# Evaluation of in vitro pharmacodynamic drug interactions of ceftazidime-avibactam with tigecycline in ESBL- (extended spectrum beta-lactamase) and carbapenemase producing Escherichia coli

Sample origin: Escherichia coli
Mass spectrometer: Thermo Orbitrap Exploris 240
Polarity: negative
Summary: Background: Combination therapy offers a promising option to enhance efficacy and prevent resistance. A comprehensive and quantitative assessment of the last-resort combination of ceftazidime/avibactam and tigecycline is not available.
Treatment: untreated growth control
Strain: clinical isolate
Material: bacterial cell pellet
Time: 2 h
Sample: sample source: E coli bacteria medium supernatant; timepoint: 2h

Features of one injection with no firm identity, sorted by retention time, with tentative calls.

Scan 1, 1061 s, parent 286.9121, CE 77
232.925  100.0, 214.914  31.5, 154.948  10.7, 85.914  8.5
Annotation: Likely inorganic or metal-containing ion. This scan alone may not settle the call. (p = 0.78)

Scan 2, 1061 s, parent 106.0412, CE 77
106.041  98.6 <C5H4N3- precursor>, 79.035  8.6, 74.970  9.5, 65.015  32.5 <C3HN2- (loss of C2H3N)>, 56.965  10.1,
55.984  9.7, 41.015  100.0
Annotation: Ion C5H4N3-, likely [M-H]- of C5H5N3; structure open. (p = 0.88)

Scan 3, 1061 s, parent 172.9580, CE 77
172.958  4.7 <C2H5O5S2- precursor>, 154.948  100.0 <C2H3O4S2- (loss of H2O)>, 76.970  29.7 <CHO2S- (loss of CH4O3S)>
Annotation: Ion formula probably C2H5O5S2-. This ion alone may not settle the call. (p = 0.86)
